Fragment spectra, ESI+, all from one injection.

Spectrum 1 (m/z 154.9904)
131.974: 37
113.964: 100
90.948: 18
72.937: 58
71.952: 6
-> Reads as inorganic or metal-containing ion. Retention time: 149 s.

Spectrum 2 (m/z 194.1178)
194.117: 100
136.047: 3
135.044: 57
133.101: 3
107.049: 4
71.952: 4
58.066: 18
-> [M]+ of C11H16NO2; best candidate, uncertain: (4-carboxyphenyl)methyl-trimethylazanium, C[N+](C)(C)Cc1ccc(C(=O)O)cc1. Retention time: 149 s.
Peak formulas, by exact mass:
m/z 58.066 C3H8N+
m/z 107.049 C7H7O+ (C4H9NO lost)
m/z 133.101 C10H13+ (CH3NO2 lost)
m/z 135.044 C8H7O2+ (C3H9N lost)
m/z 194.117 C11H16NO2+ (precursor)
Structure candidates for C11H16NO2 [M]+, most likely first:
57% (4-carboxyphenyl)methyl-trimethylazanium, C[N+](C)(C)Cc1ccc(C(=O)O)cc1
6% (3-carboxyphenyl)methyl-trimethylazanium, C[N+](C)(C)Cc1cccc(C(=O)O)c1
37% none of these

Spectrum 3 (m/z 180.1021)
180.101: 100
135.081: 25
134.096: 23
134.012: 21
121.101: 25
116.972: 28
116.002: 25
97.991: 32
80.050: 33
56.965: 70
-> The ion is C10H14NO2+. A better scan would help confirm this. Retention time: 159 s.

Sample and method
Sample origin: Rattus norvegicus
MS platform: Q Exactive
Preparation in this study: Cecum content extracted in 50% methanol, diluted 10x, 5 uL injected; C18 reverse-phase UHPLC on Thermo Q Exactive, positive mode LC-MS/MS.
Sample metadata: material: cecum; setting: site MI; extract: 50% MeOH; method: C18 reverse phase, positive mode, Q Exactive
Project: CMI - SEED - Cecum Metabolomics
Tags: rat, cecum, SEED, CMI
